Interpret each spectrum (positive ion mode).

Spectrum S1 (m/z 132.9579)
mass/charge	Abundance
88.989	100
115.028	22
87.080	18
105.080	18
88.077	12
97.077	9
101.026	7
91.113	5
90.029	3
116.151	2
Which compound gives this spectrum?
Likely inorganic or metal-containing ion. A better scan would help confirm this. Confidence 0.77. RT = 7.1 min

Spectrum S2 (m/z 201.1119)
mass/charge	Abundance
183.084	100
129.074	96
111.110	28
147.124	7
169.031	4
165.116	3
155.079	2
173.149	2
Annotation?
Tentative composition C10H17O4+. A better scan would help confirm this. Much of the strong signal is not assigned to this ion. RT = 7.1 min

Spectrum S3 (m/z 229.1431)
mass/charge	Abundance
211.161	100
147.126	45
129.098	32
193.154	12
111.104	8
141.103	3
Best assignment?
Tentative composition C12H21O4+. A better scan would help confirm this. Much of the strong signal is not assigned to this ion. RT = 7.1 min

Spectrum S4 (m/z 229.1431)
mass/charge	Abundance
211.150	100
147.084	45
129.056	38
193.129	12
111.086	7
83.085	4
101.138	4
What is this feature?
Tentative composition C12H21O4+. A better scan would help confirm this. Much of the strong signal is not assigned to this ion. RT = 7.1 min

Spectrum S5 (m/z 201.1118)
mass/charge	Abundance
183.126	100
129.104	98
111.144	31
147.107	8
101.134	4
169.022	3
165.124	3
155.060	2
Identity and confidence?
Tentative composition C10H17O4+. A better scan would help confirm this. Much of the strong signal is not assigned to this ion. RT = 7.1 min

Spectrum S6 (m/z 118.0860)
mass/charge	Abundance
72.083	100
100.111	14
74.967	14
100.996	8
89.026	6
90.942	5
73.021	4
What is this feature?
Composition C5H12NO2+; not identified further. RT = 7.1 min

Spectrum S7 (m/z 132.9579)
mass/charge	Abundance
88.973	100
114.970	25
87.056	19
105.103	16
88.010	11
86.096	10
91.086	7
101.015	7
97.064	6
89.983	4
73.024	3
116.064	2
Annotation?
Likely inorganic or metal-containing ion. A better scan would help confirm this. Confidence 0.76. RT = 7.1 min

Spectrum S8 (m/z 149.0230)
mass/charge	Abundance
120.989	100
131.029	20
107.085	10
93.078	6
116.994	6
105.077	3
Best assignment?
Tentative composition C8H5O3+. A better scan would help confirm this. Much of the strong signal is not assigned to this ion. RT = 7.1 min

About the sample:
Organism or sample type: Homo sapiens
MS platform: LTQ Orbitrap Velos (Thermo Scientific)
Material: maternal plasma
Data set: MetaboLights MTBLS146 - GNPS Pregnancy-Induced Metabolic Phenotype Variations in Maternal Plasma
